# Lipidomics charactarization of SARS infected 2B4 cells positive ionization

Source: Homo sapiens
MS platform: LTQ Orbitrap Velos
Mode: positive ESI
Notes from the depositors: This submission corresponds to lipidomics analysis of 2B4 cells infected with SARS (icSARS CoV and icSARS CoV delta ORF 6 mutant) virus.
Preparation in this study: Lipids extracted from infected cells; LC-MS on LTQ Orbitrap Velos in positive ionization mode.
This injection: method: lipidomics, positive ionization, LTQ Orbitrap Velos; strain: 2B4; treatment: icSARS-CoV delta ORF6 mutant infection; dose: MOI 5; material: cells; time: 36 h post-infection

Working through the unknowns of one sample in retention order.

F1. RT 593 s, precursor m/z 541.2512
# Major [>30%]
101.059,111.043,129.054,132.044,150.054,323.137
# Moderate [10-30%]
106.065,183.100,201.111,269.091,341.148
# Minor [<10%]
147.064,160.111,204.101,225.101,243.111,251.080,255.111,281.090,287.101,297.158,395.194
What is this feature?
Ion formula probably C29H37N2O8+. This ion alone may not settle the call.
Peak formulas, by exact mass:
- 101.059 C5H9O2+
- 106.065 C7H8N+
- 111.043 C6H7O2+
- 129.054 C6H9O3+
- 132.044 C8H6NO+
- 147.064 C6H11O4+
- 150.054 C8H8NO2+
- 160.111 C11H14N+
- 183.100 C10H15O3+
- 201.111 C10H17O4+
- 204.101 C12H14NO2+
- 269.091 C15H13N2O3+
- 323.137 C19H19N2O3+
- 341.148 C19H21N2O4+
- 395.194 C23H27N2O4+

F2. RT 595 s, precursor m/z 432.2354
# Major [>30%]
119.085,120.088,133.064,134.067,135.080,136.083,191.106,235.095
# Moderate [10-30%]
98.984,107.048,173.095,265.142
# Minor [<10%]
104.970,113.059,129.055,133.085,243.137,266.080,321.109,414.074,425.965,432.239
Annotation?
Ion formula probably C24H34NO6+. This scan alone may not settle the call.
Peak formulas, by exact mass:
- 107.048 C7H7O+
- 113.059 C6H9O2+
- 119.085 C9H11+
- 129.055 C6H9O3+
- 133.064 C9H9O+
- 135.080 C9H11O+
- 173.095 C12H13O+
- 191.106 C12H15O2+
- 235.095 C13H15O4+
- 265.142 C15H21O4+
- 432.239 precursor

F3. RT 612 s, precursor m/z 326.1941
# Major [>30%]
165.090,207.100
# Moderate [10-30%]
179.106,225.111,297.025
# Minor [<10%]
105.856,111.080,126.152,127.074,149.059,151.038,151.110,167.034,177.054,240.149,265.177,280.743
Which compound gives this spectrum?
Ion C17H28NO5+, likely [M+NH4]+ of C17H24O5; structure open. This scan alone may not settle the call.
Peak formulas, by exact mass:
- 111.080 C7H11O+
- 127.074 C7H11O2+
- 149.059 C9H9O2+
- 151.038 C8H7O3+
- 165.090 C10H13O2+
- 167.034 C8H7O4+
- 177.054 C10H9O3+
- 179.106 C11H15O2+
- 207.100 C12H15O3+
- 225.111 C12H17O4+
- 265.177 C16H25O3+
Structure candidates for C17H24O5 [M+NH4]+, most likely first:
- CC(=O)C1(O)C(O)=C(C(=O)CC(C)C)C(=O)C1CC=C(C)C: 0.13
- none of these: 0.87

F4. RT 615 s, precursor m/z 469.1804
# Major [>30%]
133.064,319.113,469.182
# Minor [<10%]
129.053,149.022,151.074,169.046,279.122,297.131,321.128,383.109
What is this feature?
Ion C24H30NaO8+, likely [M+Na]+ of C24H30O8; structure open.
Peak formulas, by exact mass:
- 133.064 C9H9O+
- 169.046 C6H10NaO4+
- 469.182 precursor

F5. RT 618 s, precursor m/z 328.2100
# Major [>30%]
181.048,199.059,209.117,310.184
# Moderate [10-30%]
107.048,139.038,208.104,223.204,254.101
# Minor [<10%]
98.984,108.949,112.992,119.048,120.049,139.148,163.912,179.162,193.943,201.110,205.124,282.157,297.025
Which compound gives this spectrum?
Ion C17H30NO5+, likely [M+NH4]+ of C17H26O5; structure open.
Peak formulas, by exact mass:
- 107.048 C7H7O+
- 119.048 C8H7O+
- 139.038 C7H7O3+
- 139.148 C10H19+
- 199.059 C9H11O5+
- 201.110 C10H17O4+
- 209.117 C12H17O3+
- 223.204 C15H27O+

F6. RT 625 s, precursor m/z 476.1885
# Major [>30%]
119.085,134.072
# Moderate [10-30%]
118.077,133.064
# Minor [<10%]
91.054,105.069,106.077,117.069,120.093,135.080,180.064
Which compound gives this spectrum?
Ion formula probably C24H30NO9+. This scan alone may not settle the call.
Peak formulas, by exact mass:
- 91.054 C7H7+
- 105.069 C8H9+
- 119.085 C9H11+
- 133.064 C9H9O+
- 135.080 C9H11O+
- 180.064 C9H10NO3+

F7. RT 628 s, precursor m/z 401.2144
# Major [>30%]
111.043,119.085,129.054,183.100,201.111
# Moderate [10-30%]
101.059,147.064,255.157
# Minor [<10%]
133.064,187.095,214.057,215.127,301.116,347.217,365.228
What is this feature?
Ion formula C20H33O8+; adduct and structure open. This scan alone may not settle the call.
Peak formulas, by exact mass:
- 101.059 C5H9O2+
- 111.043 C6H7O2+
- 119.085 C9H11+
- 129.054 C6H9O3+
- 147.064 C6H11O4+
- 183.100 C10H15O3+
- 201.111 C10H17O4+
- 215.127 C11H19O4+
- 255.157 C14H23O4+

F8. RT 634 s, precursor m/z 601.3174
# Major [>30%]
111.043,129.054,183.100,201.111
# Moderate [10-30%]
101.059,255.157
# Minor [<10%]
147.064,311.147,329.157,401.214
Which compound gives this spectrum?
Likely (AA-BD)3 cyclic, O=C1CCCCC(=O)OCCCCOC(=O)CCCCC(=O)OCCCCOC(=O)CCCCC(=O)OCCCCO1 or a close isomer (C30H48O12, [M+H]+). Likely class: Carboxylic acids and derivatives.
Peak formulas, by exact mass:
- 101.059 C5H9O2+
- 111.043 C6H7O2+
- 129.054 C6H9O3+
- 147.064 C6H11O4+
- 183.100 C10H15O3+
- 201.111 C10H17O4+
- 255.157 C14H23O4+
- 401.214 C20H33O8+
Structure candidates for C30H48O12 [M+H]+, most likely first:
- (AA-BD)3 cyclic, O=C1CCCCC(=O)OCCCCOC(=O)CCCCC(=O)OCCCCOC(=O)CCCCC(=O)OCCCCO1: 0.40
- none of these: 0.60

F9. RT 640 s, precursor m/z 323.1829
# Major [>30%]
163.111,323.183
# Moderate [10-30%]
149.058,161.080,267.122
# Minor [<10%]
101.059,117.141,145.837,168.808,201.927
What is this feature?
Ion formula probably C18H27O5+.
Peak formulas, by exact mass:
- 101.059 C5H9O2+
- 149.058 C9H9O2+
- 161.080 C7H13O4+
- 163.111 C11H15O+
- 267.122 C14H19O5+
- 323.183 precursor

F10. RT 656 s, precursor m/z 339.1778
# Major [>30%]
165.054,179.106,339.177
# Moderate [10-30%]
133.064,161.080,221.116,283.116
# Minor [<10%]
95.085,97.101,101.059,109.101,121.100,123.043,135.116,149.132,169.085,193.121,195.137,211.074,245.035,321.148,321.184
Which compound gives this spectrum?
Precursor loses C4H8 to 283.116. Candidate ion formulas, none certain: C18H27O6+, score 0.27.

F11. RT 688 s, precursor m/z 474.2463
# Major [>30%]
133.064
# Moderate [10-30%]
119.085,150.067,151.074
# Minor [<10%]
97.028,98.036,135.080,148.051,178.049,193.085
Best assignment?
Ion formula probably C26H36NO7+. This scan alone may not settle the call.
Peak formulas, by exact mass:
- 119.085 C9H11+
- 133.064 C9H9O+
- 151.074 C9H11O2+

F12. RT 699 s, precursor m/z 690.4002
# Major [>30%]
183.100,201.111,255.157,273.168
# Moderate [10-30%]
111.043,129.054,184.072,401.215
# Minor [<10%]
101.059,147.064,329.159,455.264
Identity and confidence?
Candidate ion formulas, none certain: C34H60NO13+, score 0.11; C41H56NO8+, score 0.09.

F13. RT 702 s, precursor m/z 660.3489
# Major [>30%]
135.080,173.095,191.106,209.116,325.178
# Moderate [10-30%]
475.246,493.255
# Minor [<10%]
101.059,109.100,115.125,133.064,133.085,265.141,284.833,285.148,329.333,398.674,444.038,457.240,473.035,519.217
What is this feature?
Likely CC(C)(c1ccc(OCC(O)CO)cc1)c1ccc(OCC(O)COc2ccc(C(C)(C)c3ccc(OCC4CO4)cc3)cc2)cc1 (C39H46O8, [M+NH4]+). Likely class: Benzene and substituted derivatives.
Peak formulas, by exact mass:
- 101.059 C5H9O2+
- 133.064 C9H9O+
- 135.080 C9H11O+
- 173.095 C12H13O+
- 191.106 C12H15O2+ (piece *C(C)(C)c1ccc(OCC2CO2)cc1)
- 209.116 C12H17O3+ (piece *C(C)(C)c1ccc(OCC(O)CO)cc1)
- 285.148 C18H21O3+
- 325.178 C21H25O3+
- 475.246 C30H35O5+
- 493.255 C30H37O6+
Structure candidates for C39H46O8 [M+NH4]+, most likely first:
- CC(C)(c1ccc(OCC(O)CO)cc1)c1ccc(OCC(O)COc2ccc(C(C)(C)c3ccc(OCC4CO4)cc3)cc2)cc1: 0.77
- none of these: 0.23

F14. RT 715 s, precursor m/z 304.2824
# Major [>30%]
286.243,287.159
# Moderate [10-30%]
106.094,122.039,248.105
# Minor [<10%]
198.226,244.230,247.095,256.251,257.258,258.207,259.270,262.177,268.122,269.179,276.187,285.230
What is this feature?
Ion formula C17H38NO3+; adduct and structure open. This scan alone may not settle the call. Much of the strong signal is not assigned to this ion.

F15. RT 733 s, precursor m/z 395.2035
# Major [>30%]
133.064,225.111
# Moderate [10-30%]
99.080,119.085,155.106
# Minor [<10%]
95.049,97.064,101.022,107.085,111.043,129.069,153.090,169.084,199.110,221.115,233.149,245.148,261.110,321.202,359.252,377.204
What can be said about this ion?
Candidate ion formulas, none certain: C21H31O7+, score 0.39; C19H32NaO7+, score 0.09.

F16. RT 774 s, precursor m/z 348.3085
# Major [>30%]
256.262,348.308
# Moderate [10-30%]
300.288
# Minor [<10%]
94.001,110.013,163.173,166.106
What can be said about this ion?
Ion C19H42NO4+, likely [M+H]+ of C19H41NO4; structure open.
Peak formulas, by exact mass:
- 166.106 C6H16NO4+
- 256.262 C16H34NO+
- 300.288 C18H38NO2+
- 348.308 precursor
Structure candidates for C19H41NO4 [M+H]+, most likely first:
- CCCCCCCCCCCCC[N+]([O-])(CCO)CCOCCO (in silico): 0.20
- none of these: 0.80

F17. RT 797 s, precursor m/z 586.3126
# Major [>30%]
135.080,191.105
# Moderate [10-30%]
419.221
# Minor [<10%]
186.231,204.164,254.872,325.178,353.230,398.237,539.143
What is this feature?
[M+NH4]+ of C36H40O6; a weak lead is CC(C)(c1ccc(O)cc1)c1ccc(OCC(O)COc2ccc(C(C)(C)c3ccc(OCC4CO4)cc3)cc2)cc1 or something close to it.
Peak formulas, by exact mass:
- 135.080 C9H11O+
- 191.105 C12H15O2+
- 325.178 C21H25O3+
- 353.230 C20H33O5+
- 419.221 C27H31O4+
Structure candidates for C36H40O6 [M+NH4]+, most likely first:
- CC(C)(c1ccc(O)cc1)c1ccc(OCC(O)COc2ccc(C(C)(C)c3ccc(OCC4CO4)cc3)cc2)cc1: 0.34
- CC1(C)c2ccc(cc2)OCC(O)COc2ccc(cc2)C(C)(C)c2ccc(cc2)OCC(O)COc2ccc1cc2: 0.12
- none of these: 0.54

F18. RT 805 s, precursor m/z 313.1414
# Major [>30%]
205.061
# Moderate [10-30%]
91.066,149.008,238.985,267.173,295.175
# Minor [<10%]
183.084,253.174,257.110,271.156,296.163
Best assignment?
Ion formula C19H21O4+; adduct and structure open. This scan alone may not settle the call. Much of the strong signal is not assigned to this ion.

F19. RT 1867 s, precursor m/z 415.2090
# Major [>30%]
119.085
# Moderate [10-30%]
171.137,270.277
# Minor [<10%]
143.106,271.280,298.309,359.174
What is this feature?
Ion formula probably C24H31O6+. This scan alone may not settle the call.
Peak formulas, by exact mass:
- 119.085 C9H11+
- 171.137 C10H19O2+
Structure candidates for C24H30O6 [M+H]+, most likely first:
- Dimethyldibenzylidene sorbitol, Cc1ccc(C2OC3COC(c4ccc(C)c(C)c4)OC3C(C(O)CO)O2)cc1C: 0.11
- CCc1ccc(C2OC3COC(c4ccc(CC)cc4)OC3C(C(O)CO)O2)cc1: 0.06
- none of these: 0.83

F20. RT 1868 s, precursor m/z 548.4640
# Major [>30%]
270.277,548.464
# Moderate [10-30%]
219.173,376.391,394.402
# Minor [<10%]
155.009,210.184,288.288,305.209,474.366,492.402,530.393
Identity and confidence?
Ion formula probably C34H62NO4+. This scan alone may not settle the call.
Peak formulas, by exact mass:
- 219.173 C15H23O+
- 270.277 C17H36NO+
- 305.209 C19H29O3+
- 376.391 C26H50N+
- 394.402 C26H52NO+
- 548.464 precursor

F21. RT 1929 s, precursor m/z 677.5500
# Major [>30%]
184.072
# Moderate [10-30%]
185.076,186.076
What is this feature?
Probably SM 32:0;O2, C37H77N2O6P, as [M+H]+. This scan alone may not settle the call.
Peak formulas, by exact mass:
- 184.072 C5H15NO4P+

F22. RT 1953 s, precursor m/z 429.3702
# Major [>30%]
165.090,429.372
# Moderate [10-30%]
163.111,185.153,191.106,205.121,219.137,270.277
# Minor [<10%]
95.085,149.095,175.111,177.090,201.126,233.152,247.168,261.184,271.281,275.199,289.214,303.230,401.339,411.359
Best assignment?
Ion formula probably C29H49O2+.
Peak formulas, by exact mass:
- 149.095 C10H13O+
- 163.111 C11H15O+
- 165.090 C10H13O2+
- 175.111 C12H15O+
- 177.090 C11H13O2+
- 185.153 C11H21O2+
- 191.106 C12H15O2+
- 201.126 C14H17O+
- 205.121 C13H17O2+
- 219.137 C14H19O2+
- 233.152 C15H21O2+
- 289.214 C19H29O2+
- 401.339 C27H45O2+
- 429.372 precursor
